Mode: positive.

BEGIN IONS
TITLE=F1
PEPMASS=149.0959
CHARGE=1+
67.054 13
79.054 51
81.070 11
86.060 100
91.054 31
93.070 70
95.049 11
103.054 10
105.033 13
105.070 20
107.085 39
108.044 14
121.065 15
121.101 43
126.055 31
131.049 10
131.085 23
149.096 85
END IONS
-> The ion is C10H13O+. (p = 1.00). It comes off at 204 s.
Annotated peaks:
m/z 67.054 C5H7+ (loss of C5H6O)
m/z 79.054 C6H7+ (loss of C4H6O)
m/z 81.070 C6H9+ (loss of C4H4O)
m/z 91.054 C7H7+ (loss of C3H6O)
m/z 93.070 C7H9+ (loss of C3H4O)
m/z 95.049 C6H7O+ (loss of C4H6)
m/z 103.054 C8H7+ (loss of C2H6O)
m/z 105.033 C7H5O+ (loss of C3H8)
m/z 105.070 C8H9+ (loss of C2H4O)
m/z 107.085 C8H11+ (loss of C2H2O)
m/z 121.065 C8H9O+ (loss of C2H4)
m/z 121.101 C9H13+ (loss of CO)
m/z 131.085 C10H11+ (loss of H2O)
m/z 149.096 C10H13O+ precursor

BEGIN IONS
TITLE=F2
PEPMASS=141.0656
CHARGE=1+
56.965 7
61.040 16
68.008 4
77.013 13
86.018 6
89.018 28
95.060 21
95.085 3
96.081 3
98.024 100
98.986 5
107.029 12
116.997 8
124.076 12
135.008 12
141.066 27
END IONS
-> Likely formula C6H8N2O2 ([M+H]+, ion C6H9N2O2+). (p = 0.73). It comes off at 203 s.
Annotated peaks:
m/z 77.013 C4HN2+ (loss of C2H8O2)
m/z 95.060 C5H7N2+ (loss of CH2O2)
m/z 98.024 C4H4NO2+ (loss of C2H5N)
m/z 141.066 C6H9N2O2+ precursor

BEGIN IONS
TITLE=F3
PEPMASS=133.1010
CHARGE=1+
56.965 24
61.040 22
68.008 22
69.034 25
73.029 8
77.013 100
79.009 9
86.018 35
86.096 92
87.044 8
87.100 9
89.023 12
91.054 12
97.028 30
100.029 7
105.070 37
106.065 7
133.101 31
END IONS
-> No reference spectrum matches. No confident formula. Neutral losses: C2H4 to 105.070, C3H6 to 91.054. Low-mass fragments fit 105.070 C8H9+, 91.054 C7H7+. It comes off at 203 s.

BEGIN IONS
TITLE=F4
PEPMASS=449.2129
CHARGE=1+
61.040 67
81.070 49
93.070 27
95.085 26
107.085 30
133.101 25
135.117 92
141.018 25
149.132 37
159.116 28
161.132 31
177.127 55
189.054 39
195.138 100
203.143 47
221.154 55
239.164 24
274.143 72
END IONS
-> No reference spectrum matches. Formula candidates: C19H33N2O10+ (score 0.64, explains 100%). Assuming C19H33N2O10+: assigned ions: 274.143 C16H20NO3+, 239.164 C14H23O3+, 221.154 C14H21O2+, 203.143 C14H19O+, 195.138 C12H19O2+, 189.054 C11H9O3+, 177.127 C12H17O+, 161.132 C12H17+, 159.116 C12H15+, 149.132 C11H17+, 141.018 C6H5O4+, 135.117 C10H15+, 133.101 C10H13+, 107.085 C8H11+, 95.085 C7H11+, 93.070 C7H9+, 81.070 C6H9+. It comes off at 212 s.

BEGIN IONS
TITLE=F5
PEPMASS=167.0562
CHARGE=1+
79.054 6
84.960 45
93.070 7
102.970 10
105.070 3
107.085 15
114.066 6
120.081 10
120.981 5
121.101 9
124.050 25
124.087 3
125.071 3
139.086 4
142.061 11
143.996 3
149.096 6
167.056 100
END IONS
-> Likely formula C6H6N4O2 ([M+H]+, ion C6H7N4O2+). It comes off at 209 s.

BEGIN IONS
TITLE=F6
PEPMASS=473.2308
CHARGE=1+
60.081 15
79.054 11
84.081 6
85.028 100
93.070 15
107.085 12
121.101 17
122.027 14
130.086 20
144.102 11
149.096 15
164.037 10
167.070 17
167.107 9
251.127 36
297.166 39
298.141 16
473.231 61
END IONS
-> Ion formula probably C22H37N2O7S+. (p = 0.51). It comes off at 210 s.
Annotated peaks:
m/z 60.081 C3H10N+
m/z 79.054 C6H7+
m/z 84.081 C5H10N+
m/z 85.028 C4H5O2+
m/z 93.070 C7H9+
m/z 107.085 C8H11+
m/z 121.101 C9H13+
m/z 122.027 C3H8NO2S+
m/z 130.086 C6H12NO2+
m/z 144.102 C7H14NO2+
m/z 149.096 C10H13O+
m/z 164.037 C5H10NO3S+
m/z 167.070 C9H11O3+
m/z 167.107 C10H15O2+
m/z 251.127 C14H19O4+
m/z 298.141 C15H22O6+•
m/z 473.231 C22H37N2O7S+ precursor
Ranked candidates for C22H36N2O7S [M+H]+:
CCCC=CC=CC(CC(=O)OC(CC(=O)[O-])C[N+](C)(C)C)SCC(NC(C)=O)C(=O)O (in silico) (0.11)
none of these (0.89)

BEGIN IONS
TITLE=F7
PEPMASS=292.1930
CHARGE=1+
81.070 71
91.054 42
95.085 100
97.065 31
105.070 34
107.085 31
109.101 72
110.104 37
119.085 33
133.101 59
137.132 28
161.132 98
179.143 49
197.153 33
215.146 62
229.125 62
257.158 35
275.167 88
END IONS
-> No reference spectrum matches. Formula candidates: C14H30NO3S+ (score 0.62, explains 91%). The first would be C14H29NO3S as [M+H]+. Assuming C14H30NO3S+: fragments: 275.167 C14H27O3S+, 229.125 C12H21O2S+, 215.146 C12H23OS+, 197.153 C12H21O2+, 179.143 C12H19O+, 161.132 C12H17+, 137.132 C10H17+, 133.101 C10H13+, 119.085 C9H11+, 109.101 C8H13+, 107.085 C8H11+, 105.070 C8H9+, 97.065 C6H9O+, 95.085 C7H11+, 91.054 C7H7+, 81.070 C6H9+. Neutral losses: NH3 to 275.167. It comes off at 209 s.

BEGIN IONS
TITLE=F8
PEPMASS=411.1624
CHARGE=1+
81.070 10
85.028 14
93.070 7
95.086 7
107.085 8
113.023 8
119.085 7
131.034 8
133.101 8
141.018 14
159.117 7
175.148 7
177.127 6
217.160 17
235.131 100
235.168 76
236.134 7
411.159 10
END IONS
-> Likely formula C18H28O9 ([M+Na]+, ion C18H28NaO9+). (p = 0.89). It comes off at 211 s.
Annotated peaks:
m/z 81.070 C6H9+
m/z 85.028 C4H5O2+
m/z 93.070 C7H9+
m/z 95.086 C7H11+
m/z 107.085 C8H11+
m/z 113.023 C5H5O3+
m/z 119.085 C9H11+
m/z 131.034 C5H7O4+
m/z 133.101 C10H13+
m/z 141.018 C6H5O4+
m/z 159.117 C12H15+
m/z 175.148 C13H19+
m/z 177.127 C12H17O+
m/z 235.131 C12H20NaO3+
m/z 235.168 C15H23O2+
m/z 411.159 C18H28NaO9+ precursor

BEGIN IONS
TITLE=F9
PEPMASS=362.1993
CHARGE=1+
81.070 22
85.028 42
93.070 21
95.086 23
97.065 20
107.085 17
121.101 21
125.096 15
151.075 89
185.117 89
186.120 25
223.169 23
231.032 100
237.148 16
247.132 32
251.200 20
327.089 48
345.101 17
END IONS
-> Likely formula C17H31NO5S ([M+H]+, ion C17H32NO5S+). A better scan would help confirm this. (p = 0.82). It comes off at 211 s.
Annotated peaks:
m/z 81.070 C6H9+
m/z 85.028 C4H5O2+
m/z 93.070 C7H9+
m/z 95.086 C7H11+
m/z 97.065 C6H9O+
m/z 107.085 C8H11+
m/z 121.101 C9H13+
m/z 125.096 C8H13O+
m/z 151.075 C9H11O2+
m/z 185.117 C10H17O3+
m/z 223.169 C14H23O2+
m/z 237.148 C14H21O3+
m/z 247.132 C15H19O3+
m/z 251.200 C16H27O2+

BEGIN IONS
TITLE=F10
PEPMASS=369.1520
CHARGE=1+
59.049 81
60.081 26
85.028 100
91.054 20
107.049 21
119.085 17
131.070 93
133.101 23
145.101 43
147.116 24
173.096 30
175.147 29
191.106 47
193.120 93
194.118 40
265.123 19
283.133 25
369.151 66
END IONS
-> Likely formula C16H26O8 ([M+Na]+, ion C16H26NaO8+). A better scan would help confirm this. (p = 0.80). It comes off at 206 s.
Annotated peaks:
m/z 59.049 C3H7O+
m/z 85.028 C4H5O2+
m/z 91.054 C7H7+
m/z 107.049 C7H7O+
m/z 119.085 C9H11+
m/z 131.070 C6H11O3+
m/z 133.101 C10H13+
m/z 145.101 C11H13+
m/z 147.116 C11H15+
m/z 173.096 C12H13O+
m/z 175.147 C13H19+
m/z 191.106 C12H15O2+
m/z 193.120 C10H18NaO2+
m/z 369.151 C16H26NaO8+ precursor

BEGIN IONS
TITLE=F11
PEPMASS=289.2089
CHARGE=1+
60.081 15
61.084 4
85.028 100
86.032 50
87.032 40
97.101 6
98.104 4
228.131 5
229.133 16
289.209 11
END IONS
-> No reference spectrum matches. No confident formula. Low-mass fragments fit 85.028 C4H5O2+, 60.081 C3H10N+. Commonly read as 85.028 (the acylcarnitine marker), though other structures fit. It comes off at 202 s.

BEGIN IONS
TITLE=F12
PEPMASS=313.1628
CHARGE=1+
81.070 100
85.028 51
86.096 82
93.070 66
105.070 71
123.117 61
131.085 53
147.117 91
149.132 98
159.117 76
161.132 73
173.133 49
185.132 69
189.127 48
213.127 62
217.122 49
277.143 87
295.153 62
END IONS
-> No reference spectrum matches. No confident formula. Neutral losses: H2O to 295.153, 2 H2O to 277.143. Low-mass fragments fit 173.133 C13H17+, 161.132 C12H17+, 159.117 C12H15+, 149.132 C11H17+, 147.117 C11H15+, 131.085 C10H11+, 123.117 C9H15+, 105.070 C8H9+, 93.070 C7H9+, 86.096 C5H12N+, 85.028 C4H5O2+, 81.070 C6H9+. Commonly read as 86.096 (leucine or isoleucine immonium), though other structures fit. It comes off at 207 s.

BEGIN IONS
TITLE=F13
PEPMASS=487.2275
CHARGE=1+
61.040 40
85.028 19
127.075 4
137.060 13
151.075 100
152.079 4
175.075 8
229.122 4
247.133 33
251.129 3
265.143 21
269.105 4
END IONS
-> Ion formula probably C22H35N2O10+. This ion alone may not settle the call. (p = 0.50). It comes off at 205 s.
Annotated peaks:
m/z 85.028 C4H5O2+
m/z 137.060 C8H9O2+
m/z 151.075 C9H11O2+
m/z 175.075 C11H11O2+
m/z 247.133 C15H19O3+
m/z 265.143 C15H21O4+

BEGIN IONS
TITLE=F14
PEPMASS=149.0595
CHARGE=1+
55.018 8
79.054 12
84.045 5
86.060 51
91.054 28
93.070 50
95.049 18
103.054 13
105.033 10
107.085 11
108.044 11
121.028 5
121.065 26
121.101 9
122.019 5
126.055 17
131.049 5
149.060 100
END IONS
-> The ion is C9H9O2+. (p = 0.99). It comes off at 211 s.
Annotated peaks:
m/z 55.018 C3H3O+ (loss of C6H6O)
m/z 79.054 C6H7+ (loss of C3H2O2)
m/z 91.054 C7H7+ (loss of C2H2O2)
m/z 93.070 C7H9+ (loss of C2O2)
m/z 95.049 C6H7O+ (loss of C3H2O)
m/z 103.054 C8H7+ (loss of CH2O2)
m/z 105.033 C7H5O+ (loss of C2H4O)
m/z 121.028 C7H5O2+ (loss of C2H4)
m/z 121.065 C8H9O+ (loss of CO)
m/z 131.049 C9H7O+ (loss of H2O)
m/z 149.060 C9H9O2+ precursor

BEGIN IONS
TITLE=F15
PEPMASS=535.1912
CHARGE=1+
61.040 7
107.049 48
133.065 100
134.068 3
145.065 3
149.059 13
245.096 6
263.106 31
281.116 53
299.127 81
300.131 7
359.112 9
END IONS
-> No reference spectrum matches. Formula candidates: C25H31N2O11+ (score 0.52, explains 98%). Assuming C25H31N2O11+: main product ions: 359.112 C19H19O7+, 299.127 C18H19O4+, 281.116 C18H17O3+, 263.106 C18H15O2+, 245.096 C18H13O+, 149.059 C9H9O2+, 133.065 C9H9O+, 107.049 C7H7O+. It comes off at 212 s.

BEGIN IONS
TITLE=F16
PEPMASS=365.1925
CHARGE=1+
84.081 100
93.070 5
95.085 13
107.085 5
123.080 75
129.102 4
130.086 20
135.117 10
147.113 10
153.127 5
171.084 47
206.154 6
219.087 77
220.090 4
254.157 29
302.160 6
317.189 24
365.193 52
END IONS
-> Likely formula C16H32N2O3S2 ([M+H]+, ion C16H33N2O3S2+). Class: Carboxylic acids and derivatives. (p = 0.78). It comes off at 209 s.
Annotated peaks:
m/z 84.081 C5H10N+
m/z 93.070 C7H9+
m/z 95.085 C7H11+
m/z 107.085 C8H11+
m/z 123.080 C8H11O+
m/z 130.086 C6H12NO2+
m/z 135.117 C10H15+
m/z 147.113 C6H15N2O2+
m/z 153.127 C10H17O+
m/z 171.084 C9H15OS+
m/z 206.154 C13H20NO+
m/z 219.087 C10H19OS2+
m/z 254.157 C14H24NOS+
m/z 302.160 C15H28NOS2+ (loss of CH5NO2)
m/z 317.189 C15H29N2O3S+ (loss of CH4S)
m/z 365.193 C16H33N2O3S2+ precursor
Ranked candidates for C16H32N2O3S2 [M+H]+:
CSCCC(CCCCC(=O)NCCCCC(N)C(=O)O)SC (in silico) (0.18)
none of these (0.82)

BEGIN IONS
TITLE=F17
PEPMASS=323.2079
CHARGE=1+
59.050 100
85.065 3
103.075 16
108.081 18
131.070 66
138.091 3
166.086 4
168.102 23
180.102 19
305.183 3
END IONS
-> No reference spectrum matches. Formula candidates: C16H27N4O3+ (score 0.18, explains 92%). Low-mass fragments fit 131.070 C6H11O3+, 108.081 C7H10N+, 103.075 C5H11O2+, 59.050 C3H7O+. It comes off at 207 s.

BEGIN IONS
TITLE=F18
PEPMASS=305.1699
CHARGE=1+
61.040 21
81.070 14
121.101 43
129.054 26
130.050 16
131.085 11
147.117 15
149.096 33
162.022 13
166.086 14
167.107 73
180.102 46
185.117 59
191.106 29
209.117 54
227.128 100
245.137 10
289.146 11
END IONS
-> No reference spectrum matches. Formula candidates: C13H25N2O6+ (score 0.62, explains 93%). The first would be C13H24N2O6 as [M+H]+. Assuming C13H25N2O6+: main product ions: 245.137 C12H21O5+, 227.128 C12H19O4+, 209.117 C12H17O3+, 191.106 C12H15O2+, 185.117 C10H17O3+, 180.102 C10H14NO2+, 167.107 C10H15O2+, 166.086 C9H12NO2+, 149.096 C10H13O+, 147.117 C11H15+, 131.085 C10H11+, 130.050 C5H8NO3+, 129.054 C6H9O3+, 121.101 C9H13+, 81.070 C6H9+. It comes off at 204 s.

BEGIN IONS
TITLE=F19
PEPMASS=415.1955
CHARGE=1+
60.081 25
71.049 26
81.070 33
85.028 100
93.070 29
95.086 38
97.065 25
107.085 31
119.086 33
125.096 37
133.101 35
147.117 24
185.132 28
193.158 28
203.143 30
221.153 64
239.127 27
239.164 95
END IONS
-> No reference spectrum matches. No confident formula. Neutral losses: C6H8O6 to 239.164. Low-mass fragments fit 147.117 C11H15+, 133.101 C10H13+, 125.096 C8H13O+, 119.086 C9H11+, 107.085 C8H11+, 97.065 C6H9O+, 95.086 C7H11+, 93.070 C7H9+, 85.028 C4H5O2+, 81.070 C6H9+, 71.049 C4H7O+, 60.081 C3H10N+. Commonly read as 85.028 (the acylcarnitine marker), though other structures fit. It comes off at 213 s.

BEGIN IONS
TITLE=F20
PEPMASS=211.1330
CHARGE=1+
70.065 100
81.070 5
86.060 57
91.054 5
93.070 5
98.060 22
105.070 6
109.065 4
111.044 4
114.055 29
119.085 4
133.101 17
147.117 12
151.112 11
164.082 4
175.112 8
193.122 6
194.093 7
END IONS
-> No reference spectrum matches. No confident formula. Neutral losses: C2H4O2 to 151.112, CH2O2 + H2O to 147.117. Low-mass fragments fit 151.112 C10H15O+, 147.117 C11H15+, 133.101 C10H13+, 105.070 C8H9+, 91.054 C7H7+, 81.070 C6H9+. It comes off at 203 s.

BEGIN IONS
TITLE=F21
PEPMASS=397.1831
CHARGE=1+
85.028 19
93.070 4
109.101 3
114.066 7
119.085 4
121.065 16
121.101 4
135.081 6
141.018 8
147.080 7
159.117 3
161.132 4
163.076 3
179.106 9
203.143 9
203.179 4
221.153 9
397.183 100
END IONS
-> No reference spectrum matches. Formula candidates: C18H30NaO8+ (score 0.28, explains 94%). Low-mass fragments fit 161.132 C12H17+, 159.117 C12H15+, 135.081 C9H11O+, 121.101 C9H13+, 121.065 C8H9O+, 119.085 C9H11+, 114.066 C4H8N3O+, 109.101 C8H13+, 93.070 C7H9+, 85.028 C4H5O2+. It comes off at 211 s.

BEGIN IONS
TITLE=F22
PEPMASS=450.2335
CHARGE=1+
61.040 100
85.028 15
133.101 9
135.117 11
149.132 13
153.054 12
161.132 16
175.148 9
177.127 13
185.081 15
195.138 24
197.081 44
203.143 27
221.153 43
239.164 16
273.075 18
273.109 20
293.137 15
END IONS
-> Ion formula probably C20H36NO10+. (p = 0.51). It comes off at 201 s.
Annotated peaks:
m/z 85.028 C4H5O2+
m/z 133.101 C10H13+
m/z 135.117 C10H15+
m/z 149.132 C11H17+
m/z 153.054 C8H9O3+
m/z 161.132 C12H17+
m/z 175.148 C13H19+
m/z 177.127 C12H17O+
m/z 185.081 C9H13O4+
m/z 195.138 C12H19O2+
m/z 197.081 C10H13O4+
m/z 203.143 C14H19O+
m/z 221.153 C14H21O2+
m/z 239.164 C14H23O3+

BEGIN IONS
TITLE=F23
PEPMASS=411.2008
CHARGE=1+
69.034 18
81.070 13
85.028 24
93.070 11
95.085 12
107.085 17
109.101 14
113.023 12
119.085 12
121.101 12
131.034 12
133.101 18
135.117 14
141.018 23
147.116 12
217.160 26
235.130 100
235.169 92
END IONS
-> Likely formula C21H30O8 ([M+H]+, ion C21H31O8+). (p = 0.75). It comes off at 212 s.
Annotated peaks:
m/z 69.034 C4H5O+
m/z 81.070 C6H9+
m/z 85.028 C4H5O2+
m/z 93.070 C7H9+
m/z 95.085 C7H11+
m/z 107.085 C8H11+
m/z 109.101 C8H13+
m/z 113.023 C5H5O3+
m/z 119.085 C9H11+
m/z 121.101 C9H13+
m/z 131.034 C5H7O4+
m/z 133.101 C10H13+
m/z 135.117 C10H15+
m/z 141.018 C6H5O4+
m/z 147.116 C11H15+
m/z 235.169 C15H23O2+
Ranked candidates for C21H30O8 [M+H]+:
AR-1C4972, CC1CCC2C(C(=O)OC3OC(C(=O)O)C(O)C(O)C3O)=CC3CC(C)(C)CC132 (0.26)
none of these (0.74)

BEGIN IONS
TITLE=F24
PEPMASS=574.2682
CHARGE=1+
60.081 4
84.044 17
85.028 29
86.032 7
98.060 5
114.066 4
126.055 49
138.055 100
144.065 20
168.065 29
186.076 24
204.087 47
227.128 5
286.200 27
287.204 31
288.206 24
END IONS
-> Ion formula probably C27H44NO10S+. (p = 0.69). It comes off at 202 s.
Annotated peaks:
m/z 84.044 C4H6NO+
m/z 85.028 C4H5O2+
m/z 98.060 C5H8NO+
m/z 126.055 C6H8NO2+
m/z 138.055 C7H8NO2+
m/z 144.065 C6H10NO3+
m/z 168.065 C8H10NO3+
m/z 186.076 C8H12NO4+
m/z 204.087 C8H14NO5+
m/z 227.128 C12H19O4+
m/z 286.200 C15H28NO4+
m/z 287.204 C16H31O2S+

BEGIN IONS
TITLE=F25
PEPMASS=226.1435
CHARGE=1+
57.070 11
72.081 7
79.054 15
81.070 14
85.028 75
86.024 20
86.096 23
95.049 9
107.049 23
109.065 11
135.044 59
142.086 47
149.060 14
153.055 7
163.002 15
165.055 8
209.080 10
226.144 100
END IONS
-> A weak lead: FA 8:3;O2 amide of isobutylamine, C12H19NO3, [M+H]+. (p = 0.64). It comes off at 207 s.
Annotated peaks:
m/z 57.070 C4H9+
m/z 72.081 C4H10N+
m/z 79.054 C6H7+
m/z 81.070 C6H9+
m/z 85.028 C4H5O2+
m/z 86.024 C3H4NO2+
m/z 86.096 C5H12N+
m/z 95.049 C6H7O+
m/z 107.049 C7H7O+
m/z 109.065 C7H9O+
m/z 142.086 C7H12NO2+ (loss of C5H8O)
m/z 149.060 C9H9O2+ (loss of C3H11NO)
m/z 153.055 C8H9O3+ (loss of C4H11N)
m/z 226.144 C12H20NO3+ precursor

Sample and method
Sample origin: Homo sapiens
Mass spectrometer: Q Exactive
Study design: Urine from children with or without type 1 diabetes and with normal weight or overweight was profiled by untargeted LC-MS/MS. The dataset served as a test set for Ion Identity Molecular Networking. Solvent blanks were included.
Method: C18 RP-UHPLC, positive mode, Q Exactive
Material: urine
Clinical group: type 1 diabetes, overweight
Title: IIN - Seed Urine Data
